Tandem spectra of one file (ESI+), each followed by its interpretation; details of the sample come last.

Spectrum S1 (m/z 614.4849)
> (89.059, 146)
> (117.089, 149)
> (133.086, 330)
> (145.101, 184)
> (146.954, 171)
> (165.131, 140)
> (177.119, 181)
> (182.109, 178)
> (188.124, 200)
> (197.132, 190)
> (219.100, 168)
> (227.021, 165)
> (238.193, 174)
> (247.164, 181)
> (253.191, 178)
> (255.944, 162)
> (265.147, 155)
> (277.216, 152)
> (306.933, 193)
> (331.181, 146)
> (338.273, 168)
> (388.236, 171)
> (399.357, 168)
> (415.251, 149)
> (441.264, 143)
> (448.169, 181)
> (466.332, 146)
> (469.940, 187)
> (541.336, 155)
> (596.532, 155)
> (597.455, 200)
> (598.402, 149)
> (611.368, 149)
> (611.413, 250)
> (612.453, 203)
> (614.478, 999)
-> Composition C31H68NO10+; not identified further. This scan alone may not settle the call. tR 409 s.

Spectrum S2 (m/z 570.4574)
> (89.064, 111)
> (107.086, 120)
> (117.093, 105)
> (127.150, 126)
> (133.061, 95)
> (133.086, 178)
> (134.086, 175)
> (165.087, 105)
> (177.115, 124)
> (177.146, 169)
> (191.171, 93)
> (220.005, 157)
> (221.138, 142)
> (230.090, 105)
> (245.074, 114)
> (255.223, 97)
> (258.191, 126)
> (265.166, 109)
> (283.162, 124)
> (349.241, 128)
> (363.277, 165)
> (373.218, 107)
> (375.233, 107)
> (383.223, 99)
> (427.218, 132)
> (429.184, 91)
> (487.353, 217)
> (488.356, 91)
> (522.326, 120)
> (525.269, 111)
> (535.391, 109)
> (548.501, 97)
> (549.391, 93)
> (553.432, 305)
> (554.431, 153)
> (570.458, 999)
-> Tentative composition C29H64NO9+. The call may need more than this one scan. tR 411 s.

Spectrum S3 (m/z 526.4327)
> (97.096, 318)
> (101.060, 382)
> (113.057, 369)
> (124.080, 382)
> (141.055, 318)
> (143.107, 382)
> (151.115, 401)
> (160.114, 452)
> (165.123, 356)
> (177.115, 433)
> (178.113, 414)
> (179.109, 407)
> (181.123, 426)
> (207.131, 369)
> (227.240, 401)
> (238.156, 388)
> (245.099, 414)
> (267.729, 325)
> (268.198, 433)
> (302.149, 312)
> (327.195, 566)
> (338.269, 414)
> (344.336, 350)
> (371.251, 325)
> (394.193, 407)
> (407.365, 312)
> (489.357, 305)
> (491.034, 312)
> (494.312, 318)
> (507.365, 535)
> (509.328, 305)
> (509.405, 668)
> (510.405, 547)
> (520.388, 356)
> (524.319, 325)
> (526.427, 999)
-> Tentative composition C27H60NO8+. This scan alone may not settle the call. Some main peaks are unassigned, so the spectrum may be mixed. tR 409 s.

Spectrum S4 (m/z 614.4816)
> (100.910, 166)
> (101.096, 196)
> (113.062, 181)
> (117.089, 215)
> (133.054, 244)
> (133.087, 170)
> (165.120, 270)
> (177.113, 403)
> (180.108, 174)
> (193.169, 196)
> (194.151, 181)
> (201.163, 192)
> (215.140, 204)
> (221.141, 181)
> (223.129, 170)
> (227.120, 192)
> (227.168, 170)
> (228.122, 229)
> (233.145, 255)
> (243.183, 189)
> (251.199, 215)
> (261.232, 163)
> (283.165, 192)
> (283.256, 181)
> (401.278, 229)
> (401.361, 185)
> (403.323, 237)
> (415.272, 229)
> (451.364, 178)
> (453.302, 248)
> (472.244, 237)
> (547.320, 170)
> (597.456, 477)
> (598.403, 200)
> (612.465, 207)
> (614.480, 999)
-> Composition C31H68NO10+; not identified further. This scan alone may not settle the call. tR 410 s.

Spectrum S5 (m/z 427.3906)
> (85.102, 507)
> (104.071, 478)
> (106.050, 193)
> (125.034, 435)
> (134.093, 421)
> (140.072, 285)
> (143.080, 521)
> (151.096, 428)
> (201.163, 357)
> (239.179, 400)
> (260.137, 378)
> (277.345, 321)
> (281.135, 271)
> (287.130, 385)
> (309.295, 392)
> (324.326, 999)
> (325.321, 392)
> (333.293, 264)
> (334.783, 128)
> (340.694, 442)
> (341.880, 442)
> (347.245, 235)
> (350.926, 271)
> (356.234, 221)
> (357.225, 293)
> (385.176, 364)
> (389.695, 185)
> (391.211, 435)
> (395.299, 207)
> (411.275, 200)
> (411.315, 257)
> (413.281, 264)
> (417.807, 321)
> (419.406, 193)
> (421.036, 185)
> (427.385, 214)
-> Composition C25H51N2O3+; not identified further. This scan alone may not settle the call. Some main peaks are unassigned, so the spectrum may be mixed. tR 404 s.

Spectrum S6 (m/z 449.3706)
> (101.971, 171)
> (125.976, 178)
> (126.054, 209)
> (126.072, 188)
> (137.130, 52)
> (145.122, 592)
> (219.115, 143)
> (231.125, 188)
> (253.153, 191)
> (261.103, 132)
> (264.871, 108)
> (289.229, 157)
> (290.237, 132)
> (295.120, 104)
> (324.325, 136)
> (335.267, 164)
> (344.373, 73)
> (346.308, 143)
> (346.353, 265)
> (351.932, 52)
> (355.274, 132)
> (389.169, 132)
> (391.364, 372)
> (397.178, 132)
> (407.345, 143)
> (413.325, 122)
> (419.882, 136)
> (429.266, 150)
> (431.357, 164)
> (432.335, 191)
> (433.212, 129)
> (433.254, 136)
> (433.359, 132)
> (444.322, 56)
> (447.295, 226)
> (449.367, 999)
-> Tentative composition C25H50N2NaO3+. This scan alone may not settle the call. tR 396 s.

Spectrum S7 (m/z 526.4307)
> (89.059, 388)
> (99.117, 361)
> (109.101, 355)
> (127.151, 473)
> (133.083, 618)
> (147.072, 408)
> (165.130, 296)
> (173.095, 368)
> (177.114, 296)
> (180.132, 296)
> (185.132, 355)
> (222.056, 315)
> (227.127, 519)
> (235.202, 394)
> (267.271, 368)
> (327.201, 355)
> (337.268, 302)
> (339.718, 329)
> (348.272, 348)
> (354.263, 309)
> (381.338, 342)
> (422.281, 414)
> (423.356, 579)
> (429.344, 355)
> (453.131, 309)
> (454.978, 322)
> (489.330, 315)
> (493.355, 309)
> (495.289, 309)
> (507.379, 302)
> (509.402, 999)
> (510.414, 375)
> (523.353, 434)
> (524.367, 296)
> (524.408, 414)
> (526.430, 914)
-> Tentative composition C27H60NO8+. This scan alone may not settle the call. tR 406 s.

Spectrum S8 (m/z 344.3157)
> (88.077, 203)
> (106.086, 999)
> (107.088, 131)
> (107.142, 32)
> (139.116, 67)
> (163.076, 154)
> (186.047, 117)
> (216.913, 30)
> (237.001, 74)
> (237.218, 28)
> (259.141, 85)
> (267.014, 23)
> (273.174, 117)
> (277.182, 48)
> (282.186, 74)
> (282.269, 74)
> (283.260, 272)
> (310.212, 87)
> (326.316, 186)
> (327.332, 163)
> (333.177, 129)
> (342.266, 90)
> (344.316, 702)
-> Ion C20H42NO3+, likely [M+H]+ of C20H41NO3; structure open. tR 413 s.

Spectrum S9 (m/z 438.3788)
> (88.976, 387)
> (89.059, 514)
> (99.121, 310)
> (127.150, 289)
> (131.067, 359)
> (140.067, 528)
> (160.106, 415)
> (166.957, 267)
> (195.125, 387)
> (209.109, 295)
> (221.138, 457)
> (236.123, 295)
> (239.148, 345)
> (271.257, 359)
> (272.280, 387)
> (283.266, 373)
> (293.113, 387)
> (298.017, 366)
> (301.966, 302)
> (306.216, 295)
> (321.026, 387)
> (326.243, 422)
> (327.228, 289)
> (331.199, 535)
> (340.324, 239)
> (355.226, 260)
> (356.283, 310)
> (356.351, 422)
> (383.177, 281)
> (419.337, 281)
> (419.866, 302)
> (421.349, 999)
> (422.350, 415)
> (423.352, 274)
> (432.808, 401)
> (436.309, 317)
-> Composition C23H52NO6+; not identified further. This scan alone may not settle the call. Some main peaks are unassigned, so the spectrum may be mixed. tR 405 s.

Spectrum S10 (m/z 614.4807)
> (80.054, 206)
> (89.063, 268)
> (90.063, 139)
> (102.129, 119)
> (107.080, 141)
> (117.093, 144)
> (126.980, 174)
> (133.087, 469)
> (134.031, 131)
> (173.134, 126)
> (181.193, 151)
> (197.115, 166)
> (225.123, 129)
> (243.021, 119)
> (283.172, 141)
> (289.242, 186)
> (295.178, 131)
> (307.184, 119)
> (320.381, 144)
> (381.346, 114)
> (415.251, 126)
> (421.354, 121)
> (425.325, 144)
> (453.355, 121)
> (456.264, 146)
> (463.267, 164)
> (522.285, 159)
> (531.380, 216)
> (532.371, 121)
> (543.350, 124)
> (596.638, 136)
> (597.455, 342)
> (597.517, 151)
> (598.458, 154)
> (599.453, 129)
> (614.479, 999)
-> Composition C31H68NO10+; not identified further. This scan alone may not settle the call. Some main peaks are unassigned, so the spectrum may be mixed. tR 412 s.

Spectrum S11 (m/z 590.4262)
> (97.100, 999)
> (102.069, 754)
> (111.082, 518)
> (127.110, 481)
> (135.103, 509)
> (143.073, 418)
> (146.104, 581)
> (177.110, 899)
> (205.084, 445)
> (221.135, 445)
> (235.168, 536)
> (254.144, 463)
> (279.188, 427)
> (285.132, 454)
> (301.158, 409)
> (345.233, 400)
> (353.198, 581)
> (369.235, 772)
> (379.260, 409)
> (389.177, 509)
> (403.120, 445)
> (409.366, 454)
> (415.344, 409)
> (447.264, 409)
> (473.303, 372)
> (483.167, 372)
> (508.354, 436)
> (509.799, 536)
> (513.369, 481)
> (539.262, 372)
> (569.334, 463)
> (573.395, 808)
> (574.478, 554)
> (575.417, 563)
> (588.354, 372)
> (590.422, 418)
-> Tentative composition C31H60NO9+. This scan alone may not settle the call. Some main peaks are unassigned, so the spectrum may be mixed. tR 398 s.

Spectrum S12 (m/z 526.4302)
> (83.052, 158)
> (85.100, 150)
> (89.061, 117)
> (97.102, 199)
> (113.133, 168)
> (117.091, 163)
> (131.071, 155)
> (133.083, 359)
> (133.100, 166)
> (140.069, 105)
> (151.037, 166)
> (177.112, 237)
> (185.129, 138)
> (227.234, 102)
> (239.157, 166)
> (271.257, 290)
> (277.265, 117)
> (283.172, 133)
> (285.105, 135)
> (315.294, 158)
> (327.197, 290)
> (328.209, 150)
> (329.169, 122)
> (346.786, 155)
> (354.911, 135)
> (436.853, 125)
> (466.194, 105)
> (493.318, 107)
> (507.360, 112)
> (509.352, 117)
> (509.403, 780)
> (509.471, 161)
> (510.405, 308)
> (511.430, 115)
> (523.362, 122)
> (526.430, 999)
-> Tentative composition C27H60NO8+. This scan alone may not settle the call. tR 415 s.

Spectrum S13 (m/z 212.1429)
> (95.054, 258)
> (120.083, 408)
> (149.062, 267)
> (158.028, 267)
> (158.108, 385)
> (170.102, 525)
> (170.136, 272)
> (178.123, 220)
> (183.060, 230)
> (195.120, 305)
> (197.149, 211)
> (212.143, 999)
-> Tentative composition C15H18N+. Some main peaks are unassigned, so the spectrum may be mixed. tR 394 s.

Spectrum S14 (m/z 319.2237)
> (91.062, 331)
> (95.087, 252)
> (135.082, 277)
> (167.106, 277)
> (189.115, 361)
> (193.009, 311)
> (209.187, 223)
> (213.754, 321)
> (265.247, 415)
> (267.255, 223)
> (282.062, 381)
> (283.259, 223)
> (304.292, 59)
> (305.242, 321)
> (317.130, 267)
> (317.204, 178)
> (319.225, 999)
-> Composition C18H32NaO3+; not identified further. Another ion of the same compound would help confirm this. Some main peaks are unassigned, so the spectrum may be mixed. tR 396 s.

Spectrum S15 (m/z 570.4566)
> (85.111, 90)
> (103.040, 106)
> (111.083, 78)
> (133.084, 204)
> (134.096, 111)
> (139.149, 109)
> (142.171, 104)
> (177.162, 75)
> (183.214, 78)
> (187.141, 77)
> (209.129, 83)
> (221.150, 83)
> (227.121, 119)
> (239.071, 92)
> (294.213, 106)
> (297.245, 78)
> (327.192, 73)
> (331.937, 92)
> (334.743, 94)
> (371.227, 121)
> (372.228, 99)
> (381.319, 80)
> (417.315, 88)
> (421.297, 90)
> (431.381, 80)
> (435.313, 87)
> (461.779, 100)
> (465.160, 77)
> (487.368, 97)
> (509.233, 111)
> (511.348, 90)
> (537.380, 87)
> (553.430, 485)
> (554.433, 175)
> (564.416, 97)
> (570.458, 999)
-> Neutral losses: NH3 to 553.430. Low-mass fragments fit 139.149 C10H19+, 134.096 C9H12N+. tR 413 s.

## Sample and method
Source: Homo sapiens
Mass spectrometer: maXis
Clinical group: healthy
Method: C18 positive ESI, maXis Q-TOF
Material: skin swab, Foot
Treatment: personal products resumed
Time: week 9
Data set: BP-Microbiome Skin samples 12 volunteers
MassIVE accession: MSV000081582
